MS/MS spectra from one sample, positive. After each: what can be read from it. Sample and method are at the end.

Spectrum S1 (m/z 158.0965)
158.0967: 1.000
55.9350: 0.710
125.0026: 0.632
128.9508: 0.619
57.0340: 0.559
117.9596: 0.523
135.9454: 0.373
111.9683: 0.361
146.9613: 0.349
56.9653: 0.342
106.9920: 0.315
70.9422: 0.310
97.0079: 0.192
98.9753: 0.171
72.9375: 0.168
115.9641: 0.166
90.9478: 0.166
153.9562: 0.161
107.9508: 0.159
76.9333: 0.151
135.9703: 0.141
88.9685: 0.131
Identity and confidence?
No confident formula. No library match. Retention 102 s.

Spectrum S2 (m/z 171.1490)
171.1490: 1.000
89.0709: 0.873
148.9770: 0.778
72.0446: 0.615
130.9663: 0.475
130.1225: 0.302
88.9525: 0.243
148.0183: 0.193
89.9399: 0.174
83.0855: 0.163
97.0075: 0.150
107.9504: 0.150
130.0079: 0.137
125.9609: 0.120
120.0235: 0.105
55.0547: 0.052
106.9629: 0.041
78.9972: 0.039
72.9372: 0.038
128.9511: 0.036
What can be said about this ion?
Ion formula probably C9H19N2O+. Retention 200 s.

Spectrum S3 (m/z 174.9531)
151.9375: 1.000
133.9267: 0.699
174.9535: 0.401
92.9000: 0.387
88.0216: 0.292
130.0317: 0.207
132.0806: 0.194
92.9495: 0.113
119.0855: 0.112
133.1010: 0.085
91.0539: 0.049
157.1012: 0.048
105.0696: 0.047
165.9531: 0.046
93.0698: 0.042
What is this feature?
Reads as inorganic or metal-containing ion. Retention 305 s.

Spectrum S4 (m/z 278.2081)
278.2090: 1.000 (C15H29NNaO2+ precursor)
95.0854: 0.172 (C7H11+ (loss of C8H18NNaO2))
81.0700: 0.171 (C6H9+ (loss of C9H20NNaO2))
67.0544: 0.118 (C5H7+)
109.1013: 0.117 (C8H13+ (loss of C7H16NNaO2))
107.0855: 0.105 (C8H11+ (loss of C7H18NNaO2))
121.1015: 0.097 (C9H13+ (loss of C6H16NNaO2))
93.0700: 0.075 (C7H9+ (loss of C8H20NNaO2))
123.1166: 0.072 (C9H15+ (loss of C6H14NNaO2))
69.0702: 0.066 (C5H9+)
135.1168: 0.055 (C10H15+ (loss of C5H14NNaO2))
261.2208: 0.052
133.1011: 0.033 (C10H13+ (loss of C5H16NNaO2))
147.1170: 0.033 (C11H15+ (loss of C4H14NNaO2))
79.0545: 0.032 (C6H7+ (loss of C9H22NNaO2))
57.0702: 0.031 (C4H9+)
85.0650: 0.029 (C5H9O+ (loss of C10H20NNaO))
71.0857: 0.028 (C5H11+)
119.0857: 0.027 (C9H11+ (loss of C6H18NNaO2))
137.1325: 0.027 (C10H17+ (loss of C5H12NNaO2))
255.0234: 0.025
109.0649: 0.025 (C7H9O+ (loss of C8H20NNaO))
Which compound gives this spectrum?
Ion formula probably C15H29NNaO2+. This ion alone may not settle the call. Retention 331 s.

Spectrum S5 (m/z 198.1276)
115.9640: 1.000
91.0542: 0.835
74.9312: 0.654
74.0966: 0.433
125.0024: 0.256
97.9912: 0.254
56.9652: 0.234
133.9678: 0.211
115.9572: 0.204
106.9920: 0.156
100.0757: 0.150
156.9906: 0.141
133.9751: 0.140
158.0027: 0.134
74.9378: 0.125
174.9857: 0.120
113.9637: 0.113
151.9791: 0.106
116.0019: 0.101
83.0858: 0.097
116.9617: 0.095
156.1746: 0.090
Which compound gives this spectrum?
Ion formula probably C14H16N+. A better scan would help confirm this. Much of the strong signal is not assigned to this ion. Retention 263 s.

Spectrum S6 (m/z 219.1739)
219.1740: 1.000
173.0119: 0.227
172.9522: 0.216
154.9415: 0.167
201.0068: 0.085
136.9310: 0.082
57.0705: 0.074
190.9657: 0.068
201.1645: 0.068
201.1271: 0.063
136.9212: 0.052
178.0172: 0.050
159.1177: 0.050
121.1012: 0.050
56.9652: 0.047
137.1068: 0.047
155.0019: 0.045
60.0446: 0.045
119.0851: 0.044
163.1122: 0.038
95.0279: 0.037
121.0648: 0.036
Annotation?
The ion is C15H23O+. A better scan would help confirm this. Retention 265 s.

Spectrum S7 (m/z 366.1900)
220.1331: 1.000 (C13H18NO2+ (loss of C6H10O4))
366.1920: 0.639 (C19H28NO6+ precursor)
192.1383: 0.083 (C12H18NO+ (loss of C7H10O5))
221.1369: 0.045
Annotation?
Ion formula probably C19H28NO6+. A better scan would help confirm this. Retention 179 s.

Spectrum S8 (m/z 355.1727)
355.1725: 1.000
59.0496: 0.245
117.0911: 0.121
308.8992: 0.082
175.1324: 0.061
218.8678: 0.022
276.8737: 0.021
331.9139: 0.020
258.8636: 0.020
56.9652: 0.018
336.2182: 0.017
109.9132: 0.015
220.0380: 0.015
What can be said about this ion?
Low-mass fragments fit 117.0911 C6H13O2+, 59.0496 C3H7O+. No confident formula. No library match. Retention 207 s.

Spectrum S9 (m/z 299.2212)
263.2002: 1.000 (C17H27O2+ (loss of 2 H2O))
121.1011: 0.909 (C9H13+ (loss of C8H18O4))
299.2208: 0.614 (C17H31O4+ precursor)
93.0698: 0.548 (C7H9+)
107.0855: 0.525 (C8H11+ (loss of C9H20O4))
135.1167: 0.522 (C10H15+ (loss of C7H16O4))
81.0699: 0.513 (C6H9+)
95.0856: 0.463 (C7H11+)
97.1011: 0.387 (C7H13+)
217.1944: 0.377 (C16H25+ (loss of CH6O4))
69.0702: 0.375 (C5H9+)
161.1321: 0.366 (C12H17+ (loss of C5H14O4))
133.1010: 0.356 (C10H13+ (loss of C7H18O4))
83.0857: 0.350 (C6H11+)
109.1009: 0.302 (C8H13+ (loss of C9H18O4))
79.0544: 0.283 (C6H7+)
67.0545: 0.279 (C5H7+)
119.0852: 0.277 (C9H11+ (loss of C8H20O4))
147.1168: 0.260 (C11H15+ (loss of C6H16O4))
235.2054: 0.222 (C16H27O+ (loss of CH2O2 + H2O))
55.0547: 0.189 (C4H7+)
91.0541: 0.188 (C7H7+)
Annotation?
The ion is C17H31O4+. Retention 304 s.

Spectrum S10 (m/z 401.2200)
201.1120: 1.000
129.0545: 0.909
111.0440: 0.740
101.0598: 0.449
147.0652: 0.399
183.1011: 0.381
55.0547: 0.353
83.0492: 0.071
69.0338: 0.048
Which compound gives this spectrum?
The ion at 201.1120 would be the monomer if this is a proton-bound dimer. Low-mass fragments fit 147.0652 C6H11O4+, 129.0545 C6H9O3+, 111.0440 C6H7O2+, 101.0598 C5H9O2+, 83.0492 C5H7O+, 55.0547 C4H7+. No confident formula. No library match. Retention 324 s.

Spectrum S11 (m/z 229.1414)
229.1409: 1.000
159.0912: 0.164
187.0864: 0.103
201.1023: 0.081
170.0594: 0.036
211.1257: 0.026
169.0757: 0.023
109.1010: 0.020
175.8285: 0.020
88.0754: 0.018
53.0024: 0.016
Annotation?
Low-mass fragments fit 109.1010 C8H13+. No confident formula. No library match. Retention 177 s.

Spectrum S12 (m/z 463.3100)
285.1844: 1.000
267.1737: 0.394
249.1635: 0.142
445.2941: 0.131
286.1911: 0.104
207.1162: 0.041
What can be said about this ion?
Tentative formulas, best first: C25H43N4O2S+ (76% of fragment height). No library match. Retention 284 s.

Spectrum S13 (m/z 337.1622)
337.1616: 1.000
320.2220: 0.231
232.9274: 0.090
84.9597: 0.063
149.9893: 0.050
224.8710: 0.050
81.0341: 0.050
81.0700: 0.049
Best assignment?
Low-mass fragments fit 81.0700 C6H9+, 81.0341 C5H5O+. No confident formula. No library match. Retention 259 s.

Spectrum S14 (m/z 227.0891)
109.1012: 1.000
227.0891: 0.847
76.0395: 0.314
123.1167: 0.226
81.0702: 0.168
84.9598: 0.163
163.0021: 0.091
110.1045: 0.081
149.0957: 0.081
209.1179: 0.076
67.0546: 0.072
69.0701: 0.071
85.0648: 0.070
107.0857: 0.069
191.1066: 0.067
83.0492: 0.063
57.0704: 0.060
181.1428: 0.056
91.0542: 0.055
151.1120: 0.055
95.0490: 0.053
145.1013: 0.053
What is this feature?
Low-mass fragments fit 149.0957 C10H13O+, 91.0542 C7H7+, 85.0648 C5H9O+, 83.0492 C5H7O+, 81.0702 C6H9+, 76.0395 C2H6NO2+, 69.0701 C5H9+, 67.0546 C5H7+, 57.0704 C4H9+. No confident formula. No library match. Retention 160 s.

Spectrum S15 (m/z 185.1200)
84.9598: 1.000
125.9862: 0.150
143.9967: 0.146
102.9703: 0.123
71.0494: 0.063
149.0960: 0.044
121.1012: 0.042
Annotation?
Ion formula probably C10H17O3+. Much of the strong signal is not assigned to this ion. Retention 174 s.

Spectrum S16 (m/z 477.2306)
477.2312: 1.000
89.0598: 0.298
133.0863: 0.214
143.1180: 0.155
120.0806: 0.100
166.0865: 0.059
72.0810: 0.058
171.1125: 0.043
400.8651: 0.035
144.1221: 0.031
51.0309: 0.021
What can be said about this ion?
Low-mass fragments fit 171.1125 C8H15N2O2+, 166.0865 C9H12NO2+, 143.1180 C7H15N2O+, 133.0863 C6H13O3+, 120.0806 C8H10N+, 89.0598 C4H9O2+, 72.0810 C4H10N+. Possible markers: 133.0863 (polyethylene glycol unit), 120.0806 (phenylalanine immonium), 89.0598 (polyethylene glycol unit). No confident formula. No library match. Retention 157 s.

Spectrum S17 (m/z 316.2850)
97.1010: 1.000 (C7H13+)
275.1628: 0.727
121.1011: 0.598 (C9H13+ (loss of C9H25NO3))
71.0856: 0.596 (C5H11+)
95.0859: 0.541 (C7H11+)
69.0703: 0.489 (C5H9+)
230.0401: 0.479
83.0859: 0.476 (C6H11+)
81.0698: 0.471 (C6H9+)
135.1165: 0.464 (C10H15+ (loss of C8H23NO3))
159.1168: 0.461 (C12H15+ (loss of C6H23NO3))
57.0703: 0.447 (C4H9+)
77.0135: 0.434
100.8889: 0.431
89.0704: 0.427
52.9719: 0.377
73.0627: 0.360
Which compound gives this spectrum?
Likely formula C18H34O3 ([M+NH4]+, ion C18H38NO3+). Retention 327 s.
Chance of each structure for C18H34O3 [M+NH4]+: 10-Oxooctadecanoic acid, CCCCCCCCC(=O)CCCCCCCCC(=O)O: 0.09; 12-Oxooctadecanoic acid, CCCCCCC(=O)CCCCCCCCCCC(=O)O: 0.05; something else: 0.86

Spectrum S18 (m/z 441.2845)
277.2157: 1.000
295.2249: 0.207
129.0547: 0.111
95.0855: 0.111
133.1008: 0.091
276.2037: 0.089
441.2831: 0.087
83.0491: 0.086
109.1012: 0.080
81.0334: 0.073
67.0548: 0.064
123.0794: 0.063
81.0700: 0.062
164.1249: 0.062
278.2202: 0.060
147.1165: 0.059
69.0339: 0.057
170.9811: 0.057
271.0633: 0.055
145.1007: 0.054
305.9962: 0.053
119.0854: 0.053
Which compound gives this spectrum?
Low-mass fragments fit 147.1165 C11H15+, 145.1007 C11H13+, 133.1008 C10H13+, 129.0547 C6H9O3+, 119.0854 C9H11+, 109.1012 C8H13+, 95.0855 C7H11+, 83.0491 C5H7O+, 81.0700 C6H9+, 81.0334 C5H5O+, 69.0339 C4H5O+, 67.0548 C5H7+. No confident formula. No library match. Retention 319 s.

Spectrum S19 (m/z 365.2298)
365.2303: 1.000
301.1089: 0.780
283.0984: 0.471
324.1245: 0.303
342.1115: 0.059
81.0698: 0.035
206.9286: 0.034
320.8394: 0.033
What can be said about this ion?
Ion formula probably C19H34NaO5+. This ion alone may not settle the call. Much of the strong signal is not assigned to this ion. Retention 308 s.

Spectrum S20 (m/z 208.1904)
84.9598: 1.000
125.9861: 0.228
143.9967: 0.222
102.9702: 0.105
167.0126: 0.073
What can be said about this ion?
Ion formula probably C10H26NO3+. This spectrum alone may not be enough to confirm it. Much of the strong signal is not assigned to this ion. Retention 182 s.

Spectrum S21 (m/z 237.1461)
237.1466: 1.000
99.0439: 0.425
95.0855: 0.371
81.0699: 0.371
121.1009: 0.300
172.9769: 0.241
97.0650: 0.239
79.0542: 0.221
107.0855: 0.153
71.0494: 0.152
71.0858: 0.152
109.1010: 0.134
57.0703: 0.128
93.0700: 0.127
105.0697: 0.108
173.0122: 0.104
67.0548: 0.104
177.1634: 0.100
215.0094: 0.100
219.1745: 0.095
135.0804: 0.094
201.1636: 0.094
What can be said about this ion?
Low-mass fragments fit 109.1010 C8H13+, 99.0439 C5H7O2+, 97.0650 C6H9O+, 95.0855 C7H11+, 81.0699 C6H9+, 71.0858 C5H11+, 71.0494 C4H7O+, 67.0548 C5H7+, 57.0703 C4H9+. No confident formula. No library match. Retention 318 s.

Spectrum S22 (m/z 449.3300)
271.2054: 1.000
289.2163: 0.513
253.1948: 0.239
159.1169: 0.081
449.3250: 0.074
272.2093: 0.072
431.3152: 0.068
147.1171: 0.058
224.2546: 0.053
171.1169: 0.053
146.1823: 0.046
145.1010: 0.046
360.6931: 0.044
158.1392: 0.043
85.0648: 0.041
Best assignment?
Low-mass fragments fit 171.1169 C13H15+, 159.1169 C12H15+, 147.1171 C11H15+. No confident formula. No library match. Retention 318 s.

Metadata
Organism or sample type: Mus musculus
Instrument: Q Exactive
Sample: extract: methanol-water (4:1); strain: C57BL/6N; treatment: sleep deprivation; method: C18 reverse phase, positive mode, Q Exactive; material: serum
Study: ONR Primary - plasma
Tags: sleep, GNPS, plasma, metabolomics
Accession: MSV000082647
